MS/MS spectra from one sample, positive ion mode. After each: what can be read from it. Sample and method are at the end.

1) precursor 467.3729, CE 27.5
picco 57.0707: 361 = C4H9+ | picco 67.0550: 1000 = C5H7+ | picco 71.0863: 246 = C5H11+ | picco 81.0705: 278 = C6H9+ | picco 83.0860: 147 = C6H11+ | picco 85.1018: 143 = C6H13+ | picco 95.0860: 319 = C7H11+ | picco 109.1015: 781 = C8H13+ |
picco 173.1173: 254 = C9H17O3+ | picco 467.3737: 636 = C28H51O5+ precursor
Annotation?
Best ion formula, uncertain: C28H51O5+.

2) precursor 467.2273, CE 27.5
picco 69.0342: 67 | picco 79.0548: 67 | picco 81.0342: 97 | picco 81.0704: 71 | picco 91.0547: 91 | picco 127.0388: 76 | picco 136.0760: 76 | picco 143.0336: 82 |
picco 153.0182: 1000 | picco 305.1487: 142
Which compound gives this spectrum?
Low-mass fragments fit 136.0760 C8H10NO+, 127.0388 C6H7O3+, 91.0547 C7H7+, 81.0704 C6H9+. Formula: undetermined. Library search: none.

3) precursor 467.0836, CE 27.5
picco 69.0343: 46 = C4H5O+ | picco 79.0185: 46 = C5H3O+ | picco 125.0236: 40 = C6H5O3+ | picco 143.0338: 88 = C6H7O4+ | picco 153.0182: 1000 = C7H5O4+ | picco 303.0127: 35
Identity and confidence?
[M+H-H2O]+ of C20H20O14; a weak lead is O=C(OCC1OC(OC(=O)c2cc(O)c(O)c(O)c2)C(O)C(O)C1O)c1cc(O)c(O)c(O)c1 or something close to it. Likely class: Benzene and substituted derivatives.
Chance of each structure for C20H20O14 [M+H-H2O]+: Hamamelitannin, O=C(OCC1OC(O)C(O)(COC(=O)c2cc(O)c(O)c(O)c2)C1O)c1cc(O)c(O)c(O)c1, p=0.10 | O=C(OCC1OC(O)C(OC(=O)c2cc(O)c(O)c(O)c2)C(O)C1O)c1cc(O)c(O)c(O)c1, p=0.09 | O=C(OCC1OC(OC(=O)c2cc(O)c(O)c(O)c2)C(O)C(O)C1O)c1cc(O)c(O)c(O)c1, p=0.08 | O=CC(O)C(O)C(OC(=O)c1cc(O)c(O)c(O)c1)C(O)COC(=O)c1cc(O)c(O)c(O)c1, p=0.06 | O=C(OCC1OC(O)C(O)C(OC(=O)c2cc(O)c(O)c(O)c2)C1O)c1cc(O)c(O)c(O)c1, p=0.04 | something else, p=0.63

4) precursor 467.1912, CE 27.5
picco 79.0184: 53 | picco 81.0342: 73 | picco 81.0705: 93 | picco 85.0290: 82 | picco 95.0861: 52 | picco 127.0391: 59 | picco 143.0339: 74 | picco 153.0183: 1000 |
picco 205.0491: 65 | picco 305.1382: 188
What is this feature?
Losses from the precursor: C6H10O5 to 305.1382. Ranked ion formulas (unconfirmed): C23H31O10+ (73% of fragment height). If right, neutral C23H30O10, [M+H]+. Under C23H31O10+: peaks explained: 305.1382 C17H21O5+, 205.0491 C11H9O4+, 153.0183 C7H5O4+, 143.0339 C6H7O4+, 127.0391 C6H7O3+, 95.0861 C7H11+, 85.0290 C4H5O2+, 81.0705 C6H9+, 81.0342 C5H5O+, 79.0184 C5H3O+. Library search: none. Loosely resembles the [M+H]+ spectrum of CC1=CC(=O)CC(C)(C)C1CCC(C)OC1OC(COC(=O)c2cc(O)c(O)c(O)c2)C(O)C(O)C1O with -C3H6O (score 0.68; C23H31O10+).

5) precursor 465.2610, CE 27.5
picco 55.0187: 127 = C3H3O+ | picco 55.0551: 222 = C4H7+ | picco 67.0551: 148 = C5H7+ | picco 69.0707: 265 = C5H9+ | picco 81.0705: 193 = C6H9+ | picco 83.0861: 213 = C6H11+ | picco 98.9846: 471 = H4O4P+ | picco 155.0104: 434 = C3H8O5P+ |
picco 311.2579: 1000 = C19H35O3+ | picco 447.2494: 133
Annotation?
Likely the lipid LPG 16:1 (C22H43O9P, [M+H-H2O]+).

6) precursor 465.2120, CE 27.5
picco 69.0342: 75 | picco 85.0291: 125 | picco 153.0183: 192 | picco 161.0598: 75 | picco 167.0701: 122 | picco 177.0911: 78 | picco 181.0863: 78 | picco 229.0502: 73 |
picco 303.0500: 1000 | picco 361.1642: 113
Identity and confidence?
Best ion formula, uncertain: C24H33O9+. Much of the strong signal is not assigned to this ion.

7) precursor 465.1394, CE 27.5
picco 69.0343: 57 = C4H5O+ | picco 73.0293: 157 = C3H5O2+ | picco 85.0290: 70 = C4H5O2+ | picco 117.0338: 151 = C8H5O+ | picco 127.0392: 291 = C6H7O3+ | picco 145.0285: 370 = C9H5O2+ | picco 153.0184: 65 = C7H5O4+ | picco 177.0548: 781 = C10H9O3+ |
picco 303.0499: 1000 = C15H11O7+ | picco 315.0496: 91 = C16H11O7+
Identity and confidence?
[M+H]+ of C22H24O11; a weak lead is COc1cc(C=CC(=O)OCC2OC(Oc3c(C)occc3=O)C(O)C(O)C2O)ccc1O or something close to it. Likely class: Cinnamic acids and derivatives.
Chance of each structure for C22H24O11 [M+H]+: COc1cc(C=CC(=O)OCC2OC(Oc3c(C)occc3=O)C(O)C(O)C2O)ccc1O, p=0.39 | something else, p=0.61

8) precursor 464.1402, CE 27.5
picco 69.0343: 150 = C4H5O+ | picco 81.0342: 218 = C5H5O+ | picco 109.0288: 116 = C6H5O2+ | picco 127.0394: 122 = C6H7O3+ | picco 153.0183: 1000 = C7H5O4+ | picco 171.0288: 143 = C7H7O5+ | picco 277.0342: 168 | picco 297.0605: 99 = C13H13O8+ |
picco 303.0135: 89 | picco 315.0710: 109 = C13H15O9+
Best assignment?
Ion C18H26NO13+, likely [M+NH4]+ of C18H22O13; structure open.

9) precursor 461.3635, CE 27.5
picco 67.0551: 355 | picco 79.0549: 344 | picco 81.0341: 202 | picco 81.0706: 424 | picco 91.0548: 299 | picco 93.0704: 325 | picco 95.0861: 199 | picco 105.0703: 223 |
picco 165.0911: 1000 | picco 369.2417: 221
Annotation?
Low-mass fragments fit 165.0911 C10H13O2+, 105.0703 C8H9+, 95.0861 C7H11+, 93.0704 C7H9+, 91.0548 C7H7+. Often a marker: 91.0548 (benzyl or tropylium); isomers are possible. Formula: undetermined. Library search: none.

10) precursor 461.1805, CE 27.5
picco 79.0549: 371 = C6H7+ | picco 85.0290: 357 = C4H5O2+ | picco 91.0547: 554 = C7H7+ | picco 93.0703: 557 = C7H9+ | picco 95.0497: 259 = C6H7O+ | picco 131.0493: 456 = C9H7O+ | picco 137.0597: 1000 = C8H9O2+ | picco 151.0753: 377 = C9H11O2+ |
picco 283.1328: 331 = C18H19O3+ | picco 461.1829: 293 = C24H29O9+ precursor
Annotation?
Best ion formula, uncertain: C24H29O9+.

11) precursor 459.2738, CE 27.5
picco 55.0551: 336 = C4H7+ | picco 67.0550: 447 = C5H7+ | picco 79.0550: 390 = C6H7+ | picco 81.0705: 423 = C6H9+ | picco 91.0548: 458 = C7H7+ | picco 105.0703: 310 = C8H9+ | picco 133.1012: 314 = C10H13+ | picco 367.2272: 380 = C24H31O3+ (C3H8O3 lost) |
picco 385.2373: 601 = C24H33O4+ (C3H6O2 lost) | picco 459.2740: 1000 = C27H39O6+ precursor
Which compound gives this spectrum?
Ion C27H39O6+, likely [M+H]+ of C27H38O6; structure open.

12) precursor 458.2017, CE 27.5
picco 81.0341: 39 | picco 85.0291: 76 = C4H5O2+ | picco 103.0547: 81 = C8H7+ | picco 120.0810: 1000 = C8H10N+ | picco 131.0707: 61 = C6H11O3+ | picco 153.0185: 91 = C7H5O4+ | picco 166.0864: 523 = C9H12NO2+ | picco 247.0225: 75 |
picco 265.0343: 86 | picco 303.0130: 113
What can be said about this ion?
Ion C21H32NO10+, likely [M+H]+ of C21H31NO10; structure open. Likely class: Carboxylic acids and derivatives.

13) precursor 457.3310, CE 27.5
picco 67.0550: 71 = C5H7+ | picco 81.0706: 108 = C6H9+ | picco 95.0860: 49 = C7H11+ | picco 109.1015: 115 = C8H13+ | picco 123.1170: 56 = C9H15+ | picco 137.0961: 123 = C9H13O+ | picco 165.0911: 1000 = C10H13O2+ | picco 205.1221: 79 = C13H17O2+ |
picco 277.1585: 201 | picco 295.1689: 121
Annotation?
Best ion formula, uncertain: C29H45O4+. Likely class: Prenol lipids.
Chance of each structure for C29H44O4 [M+H]+: CC(=CCCC(C)=CCCC1(C)CCc2c(C)c(O)c(C)c(C)c2O1)CCC=C(CO)CO, p=0.27 | CC(=CCCC1(C)CCc2c(C)c(O)c(C)c(C)c2O1)CCC=C(C)CCCC(C)C(=O)O (in silico), p=0.07 | something else, p=0.66

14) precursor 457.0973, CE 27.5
picco 69.0343: 43 = C4H5O+ | picco 79.0185: 47 = C5H3O+ | picco 81.0341: 75 = C5H5O+ | picco 97.0288: 55 = C5H5O2+ | picco 109.0287: 51 = C6H5O2+ | picco 127.0391: 67 = C6H7O3+ | picco 143.0339: 574 = C6H7O4+ | picco 153.0182: 1000 = C7H5O4+ |
picco 171.0289: 88 = C7H7O5+ | picco 297.0603: 101 = C13H13O8+
Annotation?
[M+H]+ of C19H20O13; a weak lead is O=C(OCC1OC(Oc2c(O)cc(O)cc2O)C(O)C(O)C1O)c1cc(O)c(O)c(O)c1 or something close to it.
Chance of each structure for C19H20O13 [M+H]+: O=C(OCC1OC(Oc2c(O)cc(O)cc2O)C(O)C(O)C1O)c1cc(O)c(O)c(O)c1, p=0.36 | O=C(OCC1OC(Oc2cc(O)c(O)c(O)c2)C(O)C(O)C1O)c1cc(O)c(O)c(O)c1 (in silico), p=0.03 | something else, p=0.61

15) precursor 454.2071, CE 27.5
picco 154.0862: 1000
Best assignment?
Low-mass fragments fit 154.0862 C8H12NO2+. Ranked ion formulas (unconfirmed): C22H32NO9+ (80% of fragment height). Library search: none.

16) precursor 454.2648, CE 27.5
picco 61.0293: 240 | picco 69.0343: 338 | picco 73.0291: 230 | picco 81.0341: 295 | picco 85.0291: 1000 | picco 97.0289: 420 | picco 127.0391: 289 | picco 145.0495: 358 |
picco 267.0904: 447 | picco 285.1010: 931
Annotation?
Low-mass fragments fit 145.0495 C6H9O4+, 127.0391 C6H7O3+, 97.0289 C5H5O2+. Formula: undetermined. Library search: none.

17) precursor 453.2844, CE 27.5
picco 67.0550: 542 = C5H7+ | picco 79.0549: 216 = C6H7+ | picco 81.0342: 256 = C5H5O+ | picco 81.0705: 1000 = C6H9+ | picco 91.0548: 255 = C7H7+ | picco 105.0703: 188 = C8H9+ | picco 133.1012: 186 = C10H13+ | picco 193.1224: 288 = C12H17O2+ |
picco 211.1328: 288 = C12H19O3+ | picco 453.2843: 331 = C25H41O7+ precursor
What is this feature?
Best ion formula, uncertain: C25H41O7+.

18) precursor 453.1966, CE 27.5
picco 79.0548: 721 = C6H7+ | picco 81.0341: 443 = C5H5O+ | picco 81.0705: 1000 = C6H9+ | picco 85.0290: 477 = C4H5O2+ | picco 91.0547: 441 = C7H7+ | picco 97.0289: 366 = C5H5O2+ | picco 97.0651: 385 = C6H9O+ | picco 139.0751: 429 = C8H11O2+ |
picco 141.0909: 556 = C8H13O2+ | picco 155.0706: 382 = C8H11O3+
Annotation?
Best ion formula, uncertain: C19H33O12+.

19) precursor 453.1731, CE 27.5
picco 81.0343: 14 = C5H5O+ | picco 85.0291: 20 = C4H5O2+ | picco 91.0550: 19 = C7H7+ | picco 93.0704: 19 = C7H9+ | picco 105.0703: 16 = C8H9+ | picco 137.0600: 17 = C8H9O2+ | picco 138.0916: 14 | picco 153.0183: 84 = C7H5O4+ |
picco 307.1153: 39 = C14H20NaO6+ | picco 453.1731: 1000 = C20H30NaO10+ precursor
Annotation?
Best ion formula, uncertain: C20H30NaO10+.

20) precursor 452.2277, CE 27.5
picco 107.0495: 317 = C7H7O+ | picco 161.0598: 732 = C10H9O2+ | picco 163.0754: 371 = C10H11O2+ | picco 167.0704: 386 = C9H11O3+ | picco 181.0860: 313 = C10H13O3+ | picco 189.0910: 550 = C12H13O2+ | picco 191.0701: 228 = C11H11O3+ | picco 207.1015: 1000 = C12H15O3+ |
picco 209.0808: 320 = C11H13O4+ | picco 361.1647: 202 = C20H25O6+ (C3H9NO2 lost)
Which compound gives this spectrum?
Ion C23H34NO8+, likely [M+NH4]+ of C23H30O8; structure open.

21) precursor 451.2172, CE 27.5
picco 69.0706: 241 = C5H9+ | picco 79.0549: 1000 = C6H7+ | picco 85.0289: 349 = C4H5O2+ | picco 91.0548: 195 = C7H7+ | picco 93.0705: 359 = C7H9+ | picco 97.0653: 411 = C6H9O+ | picco 133.0860: 308 = C6H13O3+ | picco 137.0600: 246 = C8H9O2+ |
picco 139.0755: 389 = C8H11O2+ | picco 151.0968: 275 = C6H15O4+
Best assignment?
Best ion formula, uncertain: C20H35O11+.

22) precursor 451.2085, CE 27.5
picco 120.0810: 129 = C8H10N+ | picco 124.0758: 65 = C7H10NO+ | picco 134.0601: 60 = C8H8NO+ | picco 148.0757: 134 = C9H10NO+ | picco 164.0706: 638 = C9H10NO2+ | picco 243.1493: 73 = C15H19N2O+ | picco 271.1440: 214 = C16H19N2O2+ | picco 288.0583: 39 |
picco 289.0619: 81 | picco 289.1545: 1000 = C16H21N2O3+
Best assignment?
Best ion formula, uncertain: C22H31N2O8+.

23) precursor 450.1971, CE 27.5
picco 79.0549: 490 = C6H7+ | picco 85.0291: 435 = C4H5O2+ | picco 91.0548: 521 = C7H7+ | picco 93.0703: 554 = C7H9+ | picco 95.0498: 356 = C6H7O+ | picco 121.0652: 489 = C8H9O+ | picco 139.0752: 466 = C8H11O2+ | picco 149.0601: 581 = C9H9O2+ |
picco 153.0183: 495 = C7H5O4+ | picco 209.0807: 1000 = C11H13O4+
Which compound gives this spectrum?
Best ion formula, uncertain: C19H32NO11+.

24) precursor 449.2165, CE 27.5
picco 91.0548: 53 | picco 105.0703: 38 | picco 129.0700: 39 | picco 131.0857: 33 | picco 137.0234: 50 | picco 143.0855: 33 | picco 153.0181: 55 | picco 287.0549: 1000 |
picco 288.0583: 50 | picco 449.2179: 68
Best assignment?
Best ion formula, uncertain: C24H33O8+. Much of the strong signal is not assigned to this ion.

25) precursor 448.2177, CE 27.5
picco 73.0292: 221 = C3H5O2+ | picco 85.0291: 204 = C4H5O2+ | picco 145.1011: 230 = C11H13+ | picco 163.1118: 210 = C11H15O+ | picco 187.1117: 186 = C13H15O+ | picco 233.1172: 191 = C14H17O3+ | picco 251.1277: 173 = C14H19O4+ | picco 287.0549: 253 |
picco 303.0497: 632 | picco 304.0530: 1000
Annotation?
Ion C20H34NO10+, likely [M+NH4]+ of C20H30O10; structure open.
Chance of each structure for C20H30O10 [M+NH4]+: CC(C=CC(=O)O)=CC=CCC(OC1OC(CO)C(O)C(O)C1O)C(C)CC(=O)O, p=0.44 | something else, p=0.56

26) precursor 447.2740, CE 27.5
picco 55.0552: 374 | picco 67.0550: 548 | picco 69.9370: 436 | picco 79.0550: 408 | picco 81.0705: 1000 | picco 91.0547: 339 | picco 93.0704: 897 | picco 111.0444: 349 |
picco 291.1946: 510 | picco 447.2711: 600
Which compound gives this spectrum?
Low-mass fragments fit 111.0444 C6H7O2+, 93.0704 C7H9+, 91.0547 C7H7+, 81.0705 C6H9+. Often a marker: 91.0547 (benzyl or tropylium); isomers are possible. Formula: undetermined. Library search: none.

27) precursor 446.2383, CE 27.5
picco 81.0342: 217 = C5H5O+ | picco 85.0292: 315 = C4H5O2+ | picco 97.0289: 210 = C5H5O2+ | picco 105.0703: 229 = C8H9+ | picco 204.1740: 591 = C14H22N+ | picco 222.1855: 289 = C14H24NO+ | picco 248.1649: 1000 = C15H22NO2+ | picco 249.1487: 404 = C15H21O3+ |
picco 266.1758: 249 = C15H24NO3+ | picco 284.1858: 920 = C15H26NO4+
Which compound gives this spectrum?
Ion C21H36NO9+, likely [M+H]+ of C21H35NO9; structure open.

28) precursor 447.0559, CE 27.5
picco 69.0343: 1000 = C4H5O+ | picco 91.0583: 44 | picco 127.0392: 88 = C6H7O3+ | picco 153.0184: 87 = C7H5O4+ | picco 231.0295: 59 = C12H7O5+ | picco 259.0238: 104 = C13H7O6+ | picco 275.0195: 46 = C13H7O7+ | picco 277.0344: 533 = C13H9O7+ |
picco 303.0135: 297 | picco 447.0559: 85 = C20H15O12+ precursor
Identity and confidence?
Best ion formula, uncertain: C20H15O12+. Likely class: Tannins.

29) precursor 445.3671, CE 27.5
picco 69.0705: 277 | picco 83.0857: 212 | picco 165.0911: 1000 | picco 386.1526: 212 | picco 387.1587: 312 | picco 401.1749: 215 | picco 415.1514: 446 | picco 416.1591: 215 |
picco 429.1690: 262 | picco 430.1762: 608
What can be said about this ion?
Best ion formula, uncertain: C29H49O3+.

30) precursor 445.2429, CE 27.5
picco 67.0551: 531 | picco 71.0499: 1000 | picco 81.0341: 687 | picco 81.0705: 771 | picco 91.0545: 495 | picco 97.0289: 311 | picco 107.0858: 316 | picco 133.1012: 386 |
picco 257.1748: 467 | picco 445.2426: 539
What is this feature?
Low-mass fragments fit 133.1012 C10H13+, 107.0858 C8H11+, 97.0289 C5H5O2+, 91.0545 C7H7+. Often a marker: 91.0545 (benzyl or tropylium); isomers are possible. Formula: undetermined. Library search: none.

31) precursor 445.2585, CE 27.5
picco 67.0550: 463 = C5H7+ | picco 69.0705: 475 = C5H9+ | picco 79.0550: 966 = C6H7+ | picco 81.0342: 565 = C5H5O+ | picco 81.0705: 471 = C6H9+ | picco 93.0706: 1000 = C7H9+ | picco 95.0497: 592 = C6H7O+ | picco 95.0860: 538 = C7H11+ |
picco 121.0650: 449 = C8H9O+ | picco 139.0755: 807 = C8H11O2+
Best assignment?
Best ion formula, uncertain: C26H37O6+.

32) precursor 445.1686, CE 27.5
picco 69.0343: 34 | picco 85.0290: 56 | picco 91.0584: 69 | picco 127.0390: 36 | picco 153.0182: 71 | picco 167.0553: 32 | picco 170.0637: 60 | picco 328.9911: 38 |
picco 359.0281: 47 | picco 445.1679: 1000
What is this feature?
Low-mass fragments fit 127.0390 C6H7O3+, 85.0290 C4H5O2+. Formula: undetermined. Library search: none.

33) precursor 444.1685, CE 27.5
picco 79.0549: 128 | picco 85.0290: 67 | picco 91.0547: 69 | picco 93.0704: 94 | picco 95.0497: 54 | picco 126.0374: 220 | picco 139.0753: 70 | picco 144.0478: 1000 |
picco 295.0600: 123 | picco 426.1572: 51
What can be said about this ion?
Ranked ion formulas (unconfirmed): C20H30NO8S+ (71% of fragment height). If right, neutral C20H29NO8S, [M+H]+. Under C20H30NO8S+: assigned ions: 426.1572 C20H28NO7S+, 144.0478 C6H10NOS+, 139.0753 C8H11O2+, 126.0374 C6H8NS+, 95.0497 C6H7O+, 93.0704 C7H9+, 91.0547 C7H7+, 85.0290 C4H5O2+, 79.0549 C6H7+. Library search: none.

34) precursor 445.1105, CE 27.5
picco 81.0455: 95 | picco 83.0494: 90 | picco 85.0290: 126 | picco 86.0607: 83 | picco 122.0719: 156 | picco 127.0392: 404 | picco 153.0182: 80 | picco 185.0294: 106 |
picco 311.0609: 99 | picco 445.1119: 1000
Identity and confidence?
Low-mass fragments fit 127.0392 C6H7O3+, 122.0719 C6H8N3+, 85.0290 C4H5O2+, 83.0494 C5H7O+. Formula: undetermined. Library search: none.

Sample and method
Species named by the depositors: Triadica sebifera
Instrument: Q Exactive
Title: Reference metabolome of Triadica sebifera, several tissues, redundant spectra removed
